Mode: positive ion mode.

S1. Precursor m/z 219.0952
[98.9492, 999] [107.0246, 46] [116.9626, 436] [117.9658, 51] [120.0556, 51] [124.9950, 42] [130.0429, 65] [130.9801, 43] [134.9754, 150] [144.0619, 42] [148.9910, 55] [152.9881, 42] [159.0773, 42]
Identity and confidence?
Reads as inorganic or metal-containing ion. It comes off at 106 s.

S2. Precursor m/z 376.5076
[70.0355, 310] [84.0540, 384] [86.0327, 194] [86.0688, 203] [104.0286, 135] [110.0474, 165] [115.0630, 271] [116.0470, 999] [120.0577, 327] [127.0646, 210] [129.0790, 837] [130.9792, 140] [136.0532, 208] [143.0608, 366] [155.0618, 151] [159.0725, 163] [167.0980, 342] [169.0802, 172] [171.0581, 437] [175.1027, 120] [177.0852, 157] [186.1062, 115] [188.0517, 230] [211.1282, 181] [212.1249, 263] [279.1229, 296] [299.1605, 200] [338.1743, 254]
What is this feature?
Reads as inorganic or metal-containing ion. A better scan would help confirm this. It comes off at 122 s.

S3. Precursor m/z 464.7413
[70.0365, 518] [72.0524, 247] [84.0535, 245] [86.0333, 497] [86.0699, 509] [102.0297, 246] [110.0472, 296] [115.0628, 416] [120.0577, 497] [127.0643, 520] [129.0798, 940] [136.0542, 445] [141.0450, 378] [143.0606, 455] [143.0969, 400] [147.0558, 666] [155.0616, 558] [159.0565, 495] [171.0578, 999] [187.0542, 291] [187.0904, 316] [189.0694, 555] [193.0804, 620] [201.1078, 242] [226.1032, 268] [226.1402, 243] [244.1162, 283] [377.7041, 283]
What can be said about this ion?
Small ions: 143.0606 C9H7N2+, 141.0450 C9H5N2+. Formula: undetermined. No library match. It comes off at 149 s.

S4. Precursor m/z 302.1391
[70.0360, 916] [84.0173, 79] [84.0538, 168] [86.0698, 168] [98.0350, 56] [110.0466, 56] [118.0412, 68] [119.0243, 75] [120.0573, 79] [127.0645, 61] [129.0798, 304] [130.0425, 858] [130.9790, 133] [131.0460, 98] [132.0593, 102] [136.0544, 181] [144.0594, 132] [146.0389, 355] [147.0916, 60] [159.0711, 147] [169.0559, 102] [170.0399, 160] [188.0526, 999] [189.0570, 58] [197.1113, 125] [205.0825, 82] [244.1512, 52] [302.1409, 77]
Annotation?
Small ions: 147.0916 C9H11N2+, 98.0350 C3H4N3O+. Formula: undetermined. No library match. It comes off at 104 s.

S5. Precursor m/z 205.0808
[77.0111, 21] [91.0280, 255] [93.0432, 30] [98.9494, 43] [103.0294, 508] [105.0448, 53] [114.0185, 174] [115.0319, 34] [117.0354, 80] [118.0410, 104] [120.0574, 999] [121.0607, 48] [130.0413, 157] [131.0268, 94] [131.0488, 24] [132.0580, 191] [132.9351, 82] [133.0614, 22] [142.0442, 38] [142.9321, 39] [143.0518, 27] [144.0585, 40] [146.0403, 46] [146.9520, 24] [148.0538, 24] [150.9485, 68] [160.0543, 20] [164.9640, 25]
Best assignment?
Small ions: 114.0185 C4H4NO3+, 105.0448 C6H5N2+. Formula: undetermined. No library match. It comes off at 89 s.

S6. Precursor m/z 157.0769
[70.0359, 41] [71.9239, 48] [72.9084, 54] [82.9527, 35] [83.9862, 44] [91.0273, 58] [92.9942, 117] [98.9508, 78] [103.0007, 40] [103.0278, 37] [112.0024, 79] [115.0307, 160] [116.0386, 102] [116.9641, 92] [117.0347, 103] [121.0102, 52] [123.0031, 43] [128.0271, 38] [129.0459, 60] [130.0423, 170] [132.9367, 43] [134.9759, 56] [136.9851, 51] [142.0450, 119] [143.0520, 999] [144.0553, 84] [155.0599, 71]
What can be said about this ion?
Mass differences fit C3H6 to 115.0307. Formula: undetermined. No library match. It comes off at 135 s.

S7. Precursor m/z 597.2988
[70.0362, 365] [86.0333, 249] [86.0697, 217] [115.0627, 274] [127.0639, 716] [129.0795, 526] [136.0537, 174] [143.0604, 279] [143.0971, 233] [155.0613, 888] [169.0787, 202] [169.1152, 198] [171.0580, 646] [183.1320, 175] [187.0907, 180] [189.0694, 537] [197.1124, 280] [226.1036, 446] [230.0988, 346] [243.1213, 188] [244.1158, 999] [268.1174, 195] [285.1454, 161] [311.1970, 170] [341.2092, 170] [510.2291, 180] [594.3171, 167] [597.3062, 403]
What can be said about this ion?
Small ions: 143.0604 C9H7N2+. Formula: undetermined. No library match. It comes off at 146 s.

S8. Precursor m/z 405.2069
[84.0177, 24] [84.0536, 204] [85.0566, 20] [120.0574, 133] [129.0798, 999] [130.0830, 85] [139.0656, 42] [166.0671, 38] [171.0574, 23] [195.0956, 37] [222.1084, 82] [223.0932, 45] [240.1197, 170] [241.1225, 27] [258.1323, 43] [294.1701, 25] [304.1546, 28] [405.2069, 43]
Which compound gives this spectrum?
Reads as magnesium adduct ion (MgC14H34N2O8Na+). It comes off at 126 s.

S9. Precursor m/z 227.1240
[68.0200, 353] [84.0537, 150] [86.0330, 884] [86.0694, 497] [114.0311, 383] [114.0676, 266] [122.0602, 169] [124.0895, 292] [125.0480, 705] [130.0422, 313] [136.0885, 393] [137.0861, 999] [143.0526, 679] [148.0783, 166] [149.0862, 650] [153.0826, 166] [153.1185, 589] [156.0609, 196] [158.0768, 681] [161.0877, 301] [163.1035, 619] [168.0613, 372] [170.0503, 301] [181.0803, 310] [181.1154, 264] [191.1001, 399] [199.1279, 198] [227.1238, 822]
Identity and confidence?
Mass differences fit CO to 199.1279. Formula: undetermined. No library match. It comes off at 132 s.

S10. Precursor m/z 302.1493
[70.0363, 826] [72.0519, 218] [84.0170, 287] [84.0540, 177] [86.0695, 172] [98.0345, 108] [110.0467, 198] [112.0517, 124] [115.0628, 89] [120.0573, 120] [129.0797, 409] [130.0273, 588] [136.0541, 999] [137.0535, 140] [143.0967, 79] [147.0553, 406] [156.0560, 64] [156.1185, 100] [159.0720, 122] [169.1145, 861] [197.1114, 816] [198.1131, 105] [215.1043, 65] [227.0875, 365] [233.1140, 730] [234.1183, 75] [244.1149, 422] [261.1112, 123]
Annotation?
Small ions: 156.0560 C9H6N3+, 98.0345 C3H4N3O+. Formula: undetermined. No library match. It comes off at 146 s.

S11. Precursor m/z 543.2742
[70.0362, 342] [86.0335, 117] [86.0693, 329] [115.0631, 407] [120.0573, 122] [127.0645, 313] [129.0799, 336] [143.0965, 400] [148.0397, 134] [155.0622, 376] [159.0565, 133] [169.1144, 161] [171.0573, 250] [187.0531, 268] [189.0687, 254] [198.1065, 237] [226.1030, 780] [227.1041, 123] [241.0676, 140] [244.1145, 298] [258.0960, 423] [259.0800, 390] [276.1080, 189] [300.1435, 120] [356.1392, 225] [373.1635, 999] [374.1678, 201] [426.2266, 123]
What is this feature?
Formula: undetermined. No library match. It comes off at 128 s.

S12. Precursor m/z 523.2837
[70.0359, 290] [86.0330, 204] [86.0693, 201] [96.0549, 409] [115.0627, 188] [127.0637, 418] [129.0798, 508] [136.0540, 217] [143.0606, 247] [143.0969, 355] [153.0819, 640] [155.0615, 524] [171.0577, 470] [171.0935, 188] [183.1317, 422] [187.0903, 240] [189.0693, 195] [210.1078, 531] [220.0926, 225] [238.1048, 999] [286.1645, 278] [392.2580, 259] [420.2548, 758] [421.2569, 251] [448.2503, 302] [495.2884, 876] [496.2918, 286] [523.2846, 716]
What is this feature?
Mass differences fit CO to 495.2884, C2H5NO2 to 448.2503. Small ions: 143.0606 C9H7N2+. Formula: undetermined. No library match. It comes off at 143 s.

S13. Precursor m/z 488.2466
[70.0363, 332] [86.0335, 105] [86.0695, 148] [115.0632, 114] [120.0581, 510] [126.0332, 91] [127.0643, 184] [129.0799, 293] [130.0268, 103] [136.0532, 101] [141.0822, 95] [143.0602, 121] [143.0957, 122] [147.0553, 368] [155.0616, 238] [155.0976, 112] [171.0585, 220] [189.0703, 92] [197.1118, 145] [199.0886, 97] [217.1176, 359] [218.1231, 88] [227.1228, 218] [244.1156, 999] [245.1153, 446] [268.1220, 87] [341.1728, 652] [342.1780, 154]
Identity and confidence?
Small ions: 143.0602 C9H7N2+. Formula: undetermined. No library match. It comes off at 124 s.

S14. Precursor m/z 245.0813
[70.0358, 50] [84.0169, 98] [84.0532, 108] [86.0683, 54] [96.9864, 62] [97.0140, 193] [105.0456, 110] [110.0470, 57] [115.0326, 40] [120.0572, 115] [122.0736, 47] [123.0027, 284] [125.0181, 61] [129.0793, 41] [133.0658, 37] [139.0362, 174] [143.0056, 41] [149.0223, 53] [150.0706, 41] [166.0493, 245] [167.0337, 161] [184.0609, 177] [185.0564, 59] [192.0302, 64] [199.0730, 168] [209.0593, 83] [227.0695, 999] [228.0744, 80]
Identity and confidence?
Mass differences fit H2O to 227.0695, C6H6 to 167.0337. Ranked ion formulas (unconfirmed): C14H13O4+ 0.89. The first would be C14H12O4 as [M+H]+. If C14H13O4+: fragments: 227.0695 C14H11O3+, 209.0593 C14H9O2+, 167.0337 C8H7O4+, 149.0223 C8H5O3+. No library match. It comes off at 151 s.

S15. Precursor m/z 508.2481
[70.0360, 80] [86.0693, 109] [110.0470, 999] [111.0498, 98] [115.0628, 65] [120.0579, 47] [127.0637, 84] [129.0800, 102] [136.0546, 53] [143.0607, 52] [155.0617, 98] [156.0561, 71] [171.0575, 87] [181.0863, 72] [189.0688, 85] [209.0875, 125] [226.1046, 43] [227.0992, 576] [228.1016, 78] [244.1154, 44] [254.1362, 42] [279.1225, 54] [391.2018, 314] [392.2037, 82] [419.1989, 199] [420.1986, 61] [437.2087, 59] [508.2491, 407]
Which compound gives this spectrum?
Small ions: 156.0561 C9H6N3+, 143.0607 C9H7N2+. Formula: undetermined. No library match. It comes off at 127 s.

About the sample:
Species: Staphylococcus sp.
Acquired on: impact HD
Sample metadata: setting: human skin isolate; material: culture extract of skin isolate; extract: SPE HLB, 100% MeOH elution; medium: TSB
Study: Human Skin Microbiome Isolates
Keywords: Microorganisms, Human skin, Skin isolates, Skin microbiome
